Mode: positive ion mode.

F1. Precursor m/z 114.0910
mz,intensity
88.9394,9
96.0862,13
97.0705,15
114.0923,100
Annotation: The ion is C6H12NO+. This scan alone may not settle the call. Eluted at 363 s.

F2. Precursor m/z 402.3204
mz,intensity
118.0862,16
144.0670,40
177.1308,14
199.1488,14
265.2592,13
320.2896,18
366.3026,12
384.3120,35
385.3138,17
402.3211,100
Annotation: Ion formula probably C22H44NO5+. This scan alone may not settle the call. Eluted at 365 s.

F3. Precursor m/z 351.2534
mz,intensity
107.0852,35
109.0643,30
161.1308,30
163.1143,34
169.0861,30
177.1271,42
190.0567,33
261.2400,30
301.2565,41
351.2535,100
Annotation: The ion is C21H35O4+. Some main peaks are unassigned, so the spectrum may be mixed. Eluted at 365 s.

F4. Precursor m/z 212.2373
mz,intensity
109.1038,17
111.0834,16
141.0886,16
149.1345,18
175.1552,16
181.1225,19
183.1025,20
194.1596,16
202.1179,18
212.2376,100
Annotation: Ion formula probably C14H30N+. May be an in-source fragment. Some main peaks are unassigned, so the spectrum may be mixed. Eluted at 365 s.

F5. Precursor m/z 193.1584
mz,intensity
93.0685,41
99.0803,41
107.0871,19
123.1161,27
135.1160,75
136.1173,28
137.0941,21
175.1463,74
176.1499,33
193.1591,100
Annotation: The ion is C13H21O+. Eluted at 366 s.

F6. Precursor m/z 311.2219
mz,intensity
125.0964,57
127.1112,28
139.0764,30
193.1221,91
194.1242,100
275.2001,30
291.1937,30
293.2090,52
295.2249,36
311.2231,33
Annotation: Likely formula C18H30O4 ([M+H]+, ion C18H31O4+). Eluted at 366 s.

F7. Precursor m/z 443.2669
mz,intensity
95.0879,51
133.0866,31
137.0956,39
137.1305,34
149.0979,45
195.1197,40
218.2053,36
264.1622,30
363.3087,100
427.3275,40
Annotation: Ion formula probably C20H43O8S+. This scan alone may not settle the call. Eluted at 367 s.

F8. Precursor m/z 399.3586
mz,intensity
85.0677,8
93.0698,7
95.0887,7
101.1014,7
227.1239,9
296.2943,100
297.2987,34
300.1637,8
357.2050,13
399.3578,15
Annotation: Likely formula C23H46N2O3 ([M+H]+, ion C23H47N2O3+). Class: Carboxylic acids and derivatives. Eluted at 371 s.
Peak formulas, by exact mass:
- m/z 399.3578 precursor
- m/z 296.2943 C19H38NO+ loss of C4H9NO2
- m/z 93.0698 C7H9+
Chance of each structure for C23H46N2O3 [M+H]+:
- pendecamaine, CCCCCCCCCCCCCCCC(=O)NCCC[N+](C)(C)CC(=O)[O-] (0.50)
- something else (0.50)

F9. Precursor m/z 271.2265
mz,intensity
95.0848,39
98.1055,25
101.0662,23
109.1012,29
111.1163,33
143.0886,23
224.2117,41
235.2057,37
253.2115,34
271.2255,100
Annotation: The ion is C16H31O3+. Eluted at 372 s.

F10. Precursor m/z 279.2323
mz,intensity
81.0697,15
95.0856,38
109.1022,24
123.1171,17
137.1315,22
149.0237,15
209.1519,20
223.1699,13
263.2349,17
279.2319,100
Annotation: The ion is C18H31O2+. Class: Fatty Acyls. Eluted at 381 s.
Peak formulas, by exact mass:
- m/z 279.2319 precursor
- m/z 223.1699 C14H23O2+ loss of C4H8
- m/z 137.1315 C10H17+ loss of C8H14O2
- m/z 123.1171 C9H15+ loss of C9H16O2
- m/z 109.1022 C8H13+ loss of C10H18O2
- m/z 95.0856 C7H11+ loss of C11H20O2
- m/z 81.0697 C6H9+ loss of C12H22O2

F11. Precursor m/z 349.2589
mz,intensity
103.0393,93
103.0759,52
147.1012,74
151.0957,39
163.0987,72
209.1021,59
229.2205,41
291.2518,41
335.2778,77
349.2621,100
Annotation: Small ions: 103.0759 C5H11O2+, 103.0393 C4H7O3+. Eluted at 381 s.

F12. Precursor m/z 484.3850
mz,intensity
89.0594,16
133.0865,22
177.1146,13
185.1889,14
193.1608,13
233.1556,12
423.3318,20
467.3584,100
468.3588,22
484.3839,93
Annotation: Ion formula probably C24H54NO8+. This scan alone may not settle the call. Eluted at 383 s.
Peak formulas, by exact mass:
- m/z 484.3839 precursor
- m/z 467.3584 C24H51O8+ loss of NH3
- m/z 423.3318 C22H47O7+ loss of C2H7NO
- m/z 185.1889 C12H25O+
- m/z 177.1146 C11H15NO+•
- m/z 133.0865 C6H13O3+
- m/z 89.0594 C4H9O2+
Chance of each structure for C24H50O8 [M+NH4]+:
- CCCCCCCCCCOCCOCCOCCOCCOCCOCCOCCO (0.24)
- CCCCCCCCCCC(O)COCCOCCOCCOCCOCCOCCO (0.04)
- something else (0.72)

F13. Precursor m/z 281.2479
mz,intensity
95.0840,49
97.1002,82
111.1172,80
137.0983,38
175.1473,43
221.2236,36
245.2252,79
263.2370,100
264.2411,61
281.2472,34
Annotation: The ion is C18H33O2+. This scan alone may not settle the call. Eluted at 384 s.

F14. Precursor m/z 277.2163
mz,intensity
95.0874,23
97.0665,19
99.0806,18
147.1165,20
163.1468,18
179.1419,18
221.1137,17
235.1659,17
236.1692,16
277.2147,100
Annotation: Ion formula probably C18H29O2+. Eluted at 385 s.

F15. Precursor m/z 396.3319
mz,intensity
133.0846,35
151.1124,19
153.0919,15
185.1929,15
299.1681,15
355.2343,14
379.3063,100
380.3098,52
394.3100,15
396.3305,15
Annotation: Ion formula probably C20H46NO6+. This scan alone may not settle the call. Eluted at 385 s.

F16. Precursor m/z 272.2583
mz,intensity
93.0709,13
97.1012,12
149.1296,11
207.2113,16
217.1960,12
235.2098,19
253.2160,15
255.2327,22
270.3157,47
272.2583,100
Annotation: Ion formula probably C16H34NO2+. Eluted at 385 s.

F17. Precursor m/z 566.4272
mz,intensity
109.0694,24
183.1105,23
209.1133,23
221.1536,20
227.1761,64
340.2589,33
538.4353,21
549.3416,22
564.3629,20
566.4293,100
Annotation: Likely formula C30H55N5O5 ([M+H]+, ion C30H56N5O5+). Class: Carboxylic acids and derivatives. This scan alone may not settle the call. Eluted at 387 s.
Peak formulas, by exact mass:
- m/z 566.4293 precursor
- m/z 538.4353 C29H56N5O4+ loss of CO
- m/z 340.2589 C18H34N3O3+
- m/z 227.1761 C12H23N2O2+
- m/z 221.1536 C14H21O2+
- m/z 209.1133 C7H17N2O5+
- m/z 183.1105 C7H13N5O+•
Chance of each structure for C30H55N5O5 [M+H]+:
- CC(C)CC1NC(=O)C(CC(C)C)NC(=O)C(CC(C)C)NC(=O)C(CC(C)C)NC(=O)C(CC(C)C)NC1=O (0.15)
- Viscumamide, CCC(C)C1NC(=O)C(CC(C)C)NC(=O)C(C(C)CC)NC(=O)C(CC(C)C)NC(=O)C(CC(C)C)NC1=O (0.11)
- Clavatustide C, CCC(C)C1NC(=O)C(CC(C)C)NC(=O)C(CC(C)C)NC(=O)C(CC(C)C)NC(=O)C(C(C)CC)NC1=O (0.06)
- Cyclo-(L-Ile-Leu-Leu-Leu-Leu), CCC(C)C1NC(=O)C(CC(C)C)NC(=O)C(CC(C)C)NC(=O)C(CC(C)C)NC(=O)C(CC(C)C)NC1=O (0.05)
- something else (0.63)

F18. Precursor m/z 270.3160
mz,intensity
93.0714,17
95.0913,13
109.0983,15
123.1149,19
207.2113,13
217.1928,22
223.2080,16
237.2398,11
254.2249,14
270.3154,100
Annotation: Ion formula probably C18H40N+. Some main peaks are unassigned, so the spectrum may be mixed. Eluted at 388 s.

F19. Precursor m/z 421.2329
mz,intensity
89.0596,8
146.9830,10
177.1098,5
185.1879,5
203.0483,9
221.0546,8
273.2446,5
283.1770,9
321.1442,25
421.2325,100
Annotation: [M+Na]+ of C18H39O7P; best candidate, uncertain: Tri(butoxyethyl)phosphate, CCCCOCCOP(=O)(OCCOCCCC)OCCOCCCC. Eluted at 389 s.

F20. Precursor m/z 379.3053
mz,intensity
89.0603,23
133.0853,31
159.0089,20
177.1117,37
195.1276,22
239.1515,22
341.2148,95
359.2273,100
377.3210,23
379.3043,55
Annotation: Ion formula probably C20H43O6+. This scan alone may not settle the call. Some main peaks are unassigned, so the spectrum may be mixed. Eluted at 389 s.

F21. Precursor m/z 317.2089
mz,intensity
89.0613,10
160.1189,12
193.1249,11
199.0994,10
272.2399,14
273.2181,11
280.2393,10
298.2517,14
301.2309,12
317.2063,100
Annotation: Ion formula probably C18H30NaO3+. This ion alone may not settle the call. Eluted at 389 s.

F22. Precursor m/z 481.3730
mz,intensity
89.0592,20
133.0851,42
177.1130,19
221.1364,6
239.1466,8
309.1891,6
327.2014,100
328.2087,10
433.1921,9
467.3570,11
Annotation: Ion formula probably C25H53O8+. Eluted at 392 s.
Peak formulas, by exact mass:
- m/z 467.3570 C24H51O8+ loss of CH2
- m/z 327.2014 C14H31O8+ loss of C11H22
- m/z 309.1891 C14H29O7+ loss of C11H24O
- m/z 177.1130 C8H17O4+
- m/z 133.0851 C6H13O3+
- m/z 89.0592 C4H9O2+

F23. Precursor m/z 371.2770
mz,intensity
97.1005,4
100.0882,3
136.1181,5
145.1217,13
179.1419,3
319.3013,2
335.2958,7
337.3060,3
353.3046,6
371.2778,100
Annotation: Ion formula probably C19H40NaO5+. This ion alone may not settle the call. Eluted at 393 s.

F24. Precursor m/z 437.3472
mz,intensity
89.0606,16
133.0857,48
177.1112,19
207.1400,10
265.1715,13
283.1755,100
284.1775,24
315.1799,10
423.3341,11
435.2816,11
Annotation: Ion formula probably C23H49O7+. Eluted at 395 s.
Peak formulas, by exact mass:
- m/z 423.3341 C22H47O7+ loss of CH2
- m/z 283.1755 C12H27O7+ loss of C11H22
- m/z 177.1112 C8H17O4+
- m/z 133.0857 C6H13O3+
- m/z 89.0606 C4H9O2+
Chance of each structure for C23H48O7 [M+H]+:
- CCCCCCC(CCCC)OCCOCCOCCOCCOCCOCCO (0.15)
- CCCCCCCCCCCOCCOCCOCCOCCOCCOCCO (0.10)
- CCCCCCOCCOCCOCCOCC(O)COCCOCCCCCC (0.05)
- something else (0.70)

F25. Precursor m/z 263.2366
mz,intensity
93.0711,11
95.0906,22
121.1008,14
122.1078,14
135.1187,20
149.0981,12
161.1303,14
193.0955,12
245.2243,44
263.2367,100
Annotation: The ion is C18H31O+. Eluted at 395 s.

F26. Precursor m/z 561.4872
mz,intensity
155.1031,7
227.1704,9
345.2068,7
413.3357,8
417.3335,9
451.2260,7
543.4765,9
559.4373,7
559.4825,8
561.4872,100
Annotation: Ion formula probably C36H65O4+. Eluted at 395 s.

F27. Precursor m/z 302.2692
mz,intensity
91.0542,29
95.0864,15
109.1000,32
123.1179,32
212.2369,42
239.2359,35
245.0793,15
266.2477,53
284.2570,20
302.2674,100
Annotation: Ion formula probably C17H36NO3+. Eluted at 396 s.

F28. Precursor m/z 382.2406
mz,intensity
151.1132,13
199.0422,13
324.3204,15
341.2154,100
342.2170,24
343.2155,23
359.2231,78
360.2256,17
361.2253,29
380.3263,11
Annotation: Unassigned. Eluted at 396 s.

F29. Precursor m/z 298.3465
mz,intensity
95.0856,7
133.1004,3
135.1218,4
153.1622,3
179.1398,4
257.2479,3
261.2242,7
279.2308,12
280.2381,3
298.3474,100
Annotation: Ion formula probably C20H44N+. Eluted at 398 s.

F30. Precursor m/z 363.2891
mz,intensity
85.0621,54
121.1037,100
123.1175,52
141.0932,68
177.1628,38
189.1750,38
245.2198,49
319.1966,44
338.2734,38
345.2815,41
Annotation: Ion formula probably C23H39O3+. Some main peaks are unassigned, so the spectrum may be mixed. Eluted at 399 s.

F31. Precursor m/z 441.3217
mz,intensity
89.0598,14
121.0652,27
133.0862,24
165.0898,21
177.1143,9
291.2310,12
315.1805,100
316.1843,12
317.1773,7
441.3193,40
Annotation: Likely formula C25H44O6 ([M+H]+, ion C25H45O6+). Class: Benzene and substituted derivatives. Eluted at 410 s.
Peak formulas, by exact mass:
- m/z 441.3193 precursor
- m/z 315.1805 C16H27O6+ loss of C9H18
- m/z 291.2310 C19H31O2+ loss of C6H14O4
- m/z 121.0652 C8H9O+
Chance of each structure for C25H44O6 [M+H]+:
- CCCCCCC(C)(C)c1ccc(OCCOCCOCCOCCOCCO)cc1 (0.23)
- CCCCCCCCCc1ccc(OCCOCCOCCOCCOCCO)cc1 (0.22)
- something else (0.55)

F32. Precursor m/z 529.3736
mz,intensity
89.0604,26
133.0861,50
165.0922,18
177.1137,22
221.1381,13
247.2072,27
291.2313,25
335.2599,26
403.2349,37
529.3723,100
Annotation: Likely formula C29H52O8 ([M+H]+, ion C29H53O8+). Eluted at 410 s.
Peak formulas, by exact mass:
- m/z 529.3723 precursor
- m/z 403.2349 C20H35O8+ loss of C9H18
- m/z 335.2599 C21H35O3+ loss of C8H18O5
- m/z 291.2313 C19H31O2+
- m/z 247.2072 C17H27O+
Chance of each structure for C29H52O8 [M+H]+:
- CCCCCCC(C)(C)c1ccc(OCCOCCOCCOCCOCCOCCOCCO)cc1 (0.09)
- CCCCCCCCCc1ccc(OCCOCCOCCOCCOCCOCCOCCO)cc1 (0.08)
- something else (0.83)

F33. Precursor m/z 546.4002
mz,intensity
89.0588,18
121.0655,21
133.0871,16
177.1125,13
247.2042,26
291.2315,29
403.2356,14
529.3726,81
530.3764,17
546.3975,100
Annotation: [M+NH4]+ of C29H52O8; best candidate, uncertain: CCCCCCCCCc1ccc(OCCOCCOCCOCCOCCOCCOCCO)cc1. Class: Phenol ethers. Eluted at 411 s.
Peak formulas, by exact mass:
- m/z 546.3975 precursor
- m/z 529.3726 C29H53O8+ loss of NH3
- m/z 291.2315 C19H31O2+
- m/z 247.2042 C17H27O+
- m/z 121.0655 C8H9O+
Chance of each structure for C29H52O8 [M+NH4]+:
- CCCCCCCCCc1ccc(OCCOCCOCCOCCOCCOCCOCCO)cc1 (0.51)
- CCCCCCCCCc1ccccc1OCCOCCOCCOCCOCCOCCOCCO (0.05)
- CC(C)CCCCCCc1ccc(OCCOCCOCCOCCOCCOCCOCCO)cc1 (0.03)
- something else (0.41)

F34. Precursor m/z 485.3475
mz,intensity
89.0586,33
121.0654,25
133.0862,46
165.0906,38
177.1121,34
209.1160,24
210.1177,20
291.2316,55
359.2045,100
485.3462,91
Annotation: Likely formula C27H48O7 ([M+H]+, ion C27H49O7+). Class: Phenol ethers. Eluted at 412 s.
Peak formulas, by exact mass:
- m/z 485.3462 precursor
- m/z 359.2045 C18H31O7+ loss of C9H18
- m/z 291.2316 C19H31O2+ loss of C8H18O5
- m/z 209.1160 C12H17O3+
- m/z 165.0906 C10H13O2+
- m/z 121.0654 C8H9O+
Chance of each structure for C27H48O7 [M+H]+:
- CCCCCCCCCc1ccc(OCCOCCOCCOCCOCCOCCO)cc1 (0.46)
- CCCCCCCCCc1ccccc1OCCOCCOCCOCCOCCOCCO (0.04)
- something else (0.50)

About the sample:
Listed for the study as a whole: Homo sapiens, environmental samples
Mass spectrometer: maXis
Preparation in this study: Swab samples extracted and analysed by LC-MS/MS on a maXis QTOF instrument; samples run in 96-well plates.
Study design: Untargeted MS/MS of swabs from human skin (hand) and from surfaces in their homes (walls and floors of living room, bedroom, kitchen, bathroom) in Amazon cities. The design allows comparing body skin with house surfaces and surfaces between rooms and cities.
Material: house floor surface
Study: Amazon skin and environmental samples
Accession: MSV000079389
